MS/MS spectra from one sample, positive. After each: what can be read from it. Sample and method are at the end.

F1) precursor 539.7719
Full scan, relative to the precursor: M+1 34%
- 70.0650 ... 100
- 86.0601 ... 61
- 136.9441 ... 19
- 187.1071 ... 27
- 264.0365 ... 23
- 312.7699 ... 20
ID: Fragments with one fitting formula: 86.0601 C4H8NO+, 70.0650 C4H8N+. Possible markers: 70.0650 (proline immonium). Elutes at 13.4 min. CE 50.

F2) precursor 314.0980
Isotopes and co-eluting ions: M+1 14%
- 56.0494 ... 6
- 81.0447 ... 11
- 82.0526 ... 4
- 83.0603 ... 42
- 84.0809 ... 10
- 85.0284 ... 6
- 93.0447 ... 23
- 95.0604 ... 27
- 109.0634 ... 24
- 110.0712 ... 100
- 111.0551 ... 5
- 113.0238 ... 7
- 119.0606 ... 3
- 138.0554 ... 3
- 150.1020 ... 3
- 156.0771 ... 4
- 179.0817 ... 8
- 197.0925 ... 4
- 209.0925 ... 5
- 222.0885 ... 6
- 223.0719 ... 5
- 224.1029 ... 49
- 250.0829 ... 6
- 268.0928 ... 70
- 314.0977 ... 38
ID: Likely formula C12H15N3O7 ([M+H]+, ion C12H16N3O7+). Likely class: Carboxylic acids and derivatives. Elutes at 14.6 min. CE 50.
Peak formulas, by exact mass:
56.0494: C3H6N+
81.0447: C4H5N2+
83.0603: C4H7N2+
84.0809: C5H10N+
85.0284: C4H5O2+
93.0447: C5H5N2+
95.0604: C5H7N2+
109.0634: C5H7N3+•
110.0712: C5H8N3+
111.0551: C5H7N2O+
113.0238: C5H5O3+
179.0817: C9H11N2O2+
197.0925: C9H13N2O3+
209.0925: C10H13N2O3+
223.0719: C10H11N2O4+ loss of C2H5NO3
224.1029: C10H14N3O3+ loss of C2H2O4
250.0829: C11H12N3O4+ loss of CH2O2 + H2O
268.0928: C11H14N3O5+ loss of CH2O2
314.0977: C12H16N3O7+ (precursor)

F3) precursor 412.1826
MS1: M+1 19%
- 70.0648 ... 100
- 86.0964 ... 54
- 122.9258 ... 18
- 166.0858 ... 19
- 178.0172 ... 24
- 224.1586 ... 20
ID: Fragments with one fitting formula: 86.0964 C5H12N+, 70.0648 C4H8N+. Possible markers: 86.0964 (leucine or isoleucine immonium), 70.0648 (proline immonium). Elutes at 9.6 min. CE 50.

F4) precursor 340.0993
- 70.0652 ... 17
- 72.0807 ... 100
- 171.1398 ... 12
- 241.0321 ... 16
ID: Likely formula C11H21N3O5S2 ([M+H]+, ion C11H22N3O5S2+). This scan alone may not settle the call. Elutes at 12.4 min. CE 50.
Peak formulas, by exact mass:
70.0652: C4H8N+
72.0807: C4H10N+
Possible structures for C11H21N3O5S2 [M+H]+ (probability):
CC(C)C(N)C(=O)NC(CSSCC(N)C(=O)O)C(=O)O (in silico): 0.18
not listed: 0.82

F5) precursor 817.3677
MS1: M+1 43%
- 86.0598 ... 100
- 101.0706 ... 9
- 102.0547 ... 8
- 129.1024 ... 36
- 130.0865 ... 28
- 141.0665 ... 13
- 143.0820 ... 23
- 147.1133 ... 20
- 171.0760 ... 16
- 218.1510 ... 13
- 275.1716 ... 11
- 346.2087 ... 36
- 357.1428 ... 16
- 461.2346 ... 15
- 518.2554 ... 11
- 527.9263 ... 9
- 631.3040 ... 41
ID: Ion formula probably C32H53N10O15+. Elutes at 14.2 min. CE 50.
Peak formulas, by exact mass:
86.0598: C4H8NO+
101.0706: C4H9N2O+
102.0547: C4H8NO2+
129.1024: C6H13N2O+
130.0865: C6H12NO2+
141.0665: C6H9N2O2+
143.0820: C6H11N2O2+
147.1133: C6H15N2O2+
171.0760: C7H11N2O3+
357.1428: C17H19N5O4+•

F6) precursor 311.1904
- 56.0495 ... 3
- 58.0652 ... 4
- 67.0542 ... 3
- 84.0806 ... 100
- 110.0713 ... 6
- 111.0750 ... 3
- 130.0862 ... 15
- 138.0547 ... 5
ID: Fragments with one fitting formula: 110.0713 C5H8N3+, 84.0806 C5H10N+. Possible markers: 84.0806 (lysine or pipecolate immonium). The spectrum may be mixed. Elutes at 13.0 min. CE 50.

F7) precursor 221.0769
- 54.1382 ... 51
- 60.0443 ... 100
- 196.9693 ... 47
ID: Likely formula C7H12N2O6 ([M+H]+, ion C7H13N2O6+). Likely class: Carboxylic acids and derivatives. This scan alone may not settle the call. Elutes at 13.0 min. CE 50.
Peak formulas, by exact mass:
60.0443: C2H6NO+
Possible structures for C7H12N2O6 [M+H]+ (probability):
beta-Aspartylserine, NC(CC(=O)NC(CO)C(=O)O)C(=O)O: 0.07
Asp-Ser, NC(CC(=O)O)C(=O)NC(CO)C(=O)O: 0.04
H-ser-asp-oh, NC(CO)C(=O)NC(CC(=O)O)C(=O)O: 0.03
not listed: 0.86

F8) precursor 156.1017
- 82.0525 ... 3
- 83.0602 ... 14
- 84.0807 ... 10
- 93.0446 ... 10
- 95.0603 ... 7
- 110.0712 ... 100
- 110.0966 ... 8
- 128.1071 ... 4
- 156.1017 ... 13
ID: Ion formula C8H14NO2+; adduct and structure open. Another ion of the same compound would help confirm this. Elutes at 13.3 min. CE 50.

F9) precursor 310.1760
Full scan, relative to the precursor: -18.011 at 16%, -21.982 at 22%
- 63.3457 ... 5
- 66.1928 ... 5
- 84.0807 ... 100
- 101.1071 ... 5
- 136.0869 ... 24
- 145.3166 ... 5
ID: Ion formula probably C15H24N3O4+. Elutes at 13.5 min. CE 50.
Peak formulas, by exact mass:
84.0807: C5H10N+
101.1071: C5H13N2+
136.0869: C7H10N3+
Possible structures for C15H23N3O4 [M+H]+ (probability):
H-Lys-Tyr-OH, NCCCCC(N)C(=O)NC(Cc1ccc(O)cc1)C(=O)O: 0.28
not listed: 0.72

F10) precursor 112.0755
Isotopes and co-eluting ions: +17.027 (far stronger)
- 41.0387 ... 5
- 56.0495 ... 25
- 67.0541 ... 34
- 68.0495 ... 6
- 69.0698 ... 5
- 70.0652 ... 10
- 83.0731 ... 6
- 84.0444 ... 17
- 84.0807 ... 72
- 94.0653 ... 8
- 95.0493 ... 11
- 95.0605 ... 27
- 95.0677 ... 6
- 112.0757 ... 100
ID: Likely formula C6H9NO ([M+H]+, ion C6H10NO+). Elutes at 13.3 min. CE 50.
Peak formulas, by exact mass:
41.0387: C3H5+ loss of C3H5NO
56.0495: C3H6N+ loss of C3H4O
67.0541: C5H7+ loss of CH3NO
68.0495: C4H6N+ loss of C2H4O
69.0698: C5H9+ loss of HNCO
70.0652: C4H8N+ loss of C2H2O
84.0444: C4H6NO+ loss of C2H4
84.0807: C5H10N+ loss of CO
94.0653: C6H8N+ loss of H2O
95.0493: C6H7O+ loss of NH3
112.0757: C6H10NO+ (precursor)
Possible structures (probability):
cycloleucine, NC1(C(=O)O)CCCC1 as [M+H-H2O]+: 0.04
2-ethyl-1H-pyrrol-3-ol, CCc1[nH]ccc1O as [M+H]+: 0.03
3-ethylfuran-2-amine, CCc1ccoc1N as [M+H]+: 0.03
not listed: 0.90

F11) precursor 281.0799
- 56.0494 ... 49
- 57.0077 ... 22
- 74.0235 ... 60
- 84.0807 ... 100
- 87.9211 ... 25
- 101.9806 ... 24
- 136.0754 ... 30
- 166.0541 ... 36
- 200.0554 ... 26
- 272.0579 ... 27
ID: Formula candidates: C9H17N2O6S+ (score 0.48, explains 58%). Fragments with one fitting formula: 136.0754 C8H10NO+, 84.0807 C5H10N+, 74.0235 C2H4NO2+, 56.0494 C3H6N+. Possible markers: 136.0754 (tyrosine immonium), 84.0807 (lysine or pipecolate immonium). Elutes at 12.3 min. CE 50.

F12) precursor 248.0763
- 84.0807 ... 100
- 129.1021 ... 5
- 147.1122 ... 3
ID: Formula candidates: C9H14NO7+ (score 0.95, explains 72%). If right, neutral C9H13NO7, [M+H]+. Fragments with one fitting formula: 84.0807 C5H10N+. Possible markers: 84.0807 (lysine or pipecolate immonium). The spectrum may be mixed. Elutes at 14.8 min. CE 50.

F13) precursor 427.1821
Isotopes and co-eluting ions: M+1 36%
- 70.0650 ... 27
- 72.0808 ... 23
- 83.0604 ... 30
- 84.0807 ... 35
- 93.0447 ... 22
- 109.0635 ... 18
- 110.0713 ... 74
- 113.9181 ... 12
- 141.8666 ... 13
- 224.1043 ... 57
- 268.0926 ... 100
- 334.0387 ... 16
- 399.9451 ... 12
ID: Formula candidates: C18H27N4O8+ (score 0.33, explains 80%). Fragments with one fitting formula: 110.0713 C5H8N3+, 93.0447 C5H5N2+, 84.0807 C5H10N+, 83.0604 C4H7N2+, 72.0808 C4H10N+, 70.0650 C4H8N+. Possible markers: 110.0713 (histidine immonium), 84.0807 (lysine or pipecolate immonium), 70.0650 (proline immonium). Elutes at 12.2 min. CE 50.

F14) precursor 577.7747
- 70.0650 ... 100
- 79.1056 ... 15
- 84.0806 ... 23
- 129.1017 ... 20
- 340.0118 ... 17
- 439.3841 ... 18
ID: Fragments with one fitting formula: 129.1017 C6H13N2O+, 84.0806 C5H10N+, 70.0650 C4H8N+. Possible markers: 84.0806 (lysine or pipecolate immonium), 70.0650 (proline immonium). Elutes at 14.0 min. CE 50.

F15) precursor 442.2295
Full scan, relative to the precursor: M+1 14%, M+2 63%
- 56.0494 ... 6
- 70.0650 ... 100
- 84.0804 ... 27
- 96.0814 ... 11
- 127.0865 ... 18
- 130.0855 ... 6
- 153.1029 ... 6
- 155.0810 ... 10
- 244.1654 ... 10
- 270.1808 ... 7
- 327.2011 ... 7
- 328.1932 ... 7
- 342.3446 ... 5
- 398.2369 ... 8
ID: Ion formula probably C19H32N5O7+. Elutes at 11.1 min. CE 50.
Peak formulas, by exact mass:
56.0494: C3H6N+
70.0650: C4H8N+
84.0804: C5H10N+
96.0814: C6H10N+
127.0865: C6H11N2O+
130.0855: C6H12NO2+
153.1029: C8H13N2O+
155.0810: C7H11N2O2+
244.1654: C11H22N3O3+
270.1808: C13H24N3O3+

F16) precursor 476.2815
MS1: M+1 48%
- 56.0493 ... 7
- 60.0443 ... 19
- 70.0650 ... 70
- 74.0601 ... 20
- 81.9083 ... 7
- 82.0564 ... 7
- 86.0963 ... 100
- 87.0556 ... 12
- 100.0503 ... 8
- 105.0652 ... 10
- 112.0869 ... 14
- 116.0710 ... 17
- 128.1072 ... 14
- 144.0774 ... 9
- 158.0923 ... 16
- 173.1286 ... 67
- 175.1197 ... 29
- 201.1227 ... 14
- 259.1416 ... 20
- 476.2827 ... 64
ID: Fragments with one fitting formula: 173.1286 C8H17N2O2+, 158.0923 C6H12N3O2+, 128.1072 C7H14NO+, 112.0869 C5H10N3+, 100.0503 C3H6N3O+, 87.0556 C3H7N2O+, 86.0963 C5H12N+, 74.0601 C3H8NO+, 70.0650 C4H8N+, 60.0443 C2H6NO+, 56.0493 C3H6N+. Possible markers: 86.0963 (leucine or isoleucine immonium), 70.0650 (proline immonium). Elutes at 10.9 min. CE 50.

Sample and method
Organism: Escherichia coli
Mass spectrometer: Thermo Orbitrap Exploris 240
Strain: clinical isolate
Material: culture supernatant
Time: 0 h
Dose: 4x MIC
Title: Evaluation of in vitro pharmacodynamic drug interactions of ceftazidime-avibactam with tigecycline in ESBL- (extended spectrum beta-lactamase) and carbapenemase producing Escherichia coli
